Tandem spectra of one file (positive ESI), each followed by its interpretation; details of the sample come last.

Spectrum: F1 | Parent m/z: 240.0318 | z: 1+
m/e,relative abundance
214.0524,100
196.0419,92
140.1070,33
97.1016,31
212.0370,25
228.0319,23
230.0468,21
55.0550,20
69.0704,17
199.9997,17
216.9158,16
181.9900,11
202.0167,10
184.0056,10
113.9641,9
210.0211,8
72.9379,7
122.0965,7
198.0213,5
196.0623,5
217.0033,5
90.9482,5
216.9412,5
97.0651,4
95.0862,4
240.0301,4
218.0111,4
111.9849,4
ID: Reads as iron adduct ion (FeC10H13N2Na+). Estimated probability 0.82. Retention 4.3 min.

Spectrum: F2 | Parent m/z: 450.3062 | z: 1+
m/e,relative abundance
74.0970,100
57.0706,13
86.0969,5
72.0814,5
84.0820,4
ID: Low-mass fragments fit 86.0969 C5H12N+, 74.0970 C4H12N+. Formula candidates: C22H44NO8+ 0.47. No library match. Retention 4.3 min.

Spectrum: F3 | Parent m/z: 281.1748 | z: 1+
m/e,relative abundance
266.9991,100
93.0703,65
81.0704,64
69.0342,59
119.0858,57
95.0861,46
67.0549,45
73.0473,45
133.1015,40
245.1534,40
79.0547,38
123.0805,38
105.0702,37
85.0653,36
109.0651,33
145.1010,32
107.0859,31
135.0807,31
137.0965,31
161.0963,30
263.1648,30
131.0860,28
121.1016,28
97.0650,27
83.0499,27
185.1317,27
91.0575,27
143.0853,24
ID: Losses from the precursor: H2O to 263.1648, 2 H2O to 245.1534. Ion formula C16H25O4+; adduct and structure open. Estimated probability 1.00. Retention 4.3 min.

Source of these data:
Species: Nostoc sp. PCC 7120
Mass spectrometer: Q Exactive HF
Sample metadata: material: culture supernatant (SPE); method: C18 reverse phase, positive ESI, Q Exactive HF; extract: solid-phase extraction of supernatant
Study: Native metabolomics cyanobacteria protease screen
Keywords: Native metabolomics, Cyanobacteria, Protease, Inhibitor
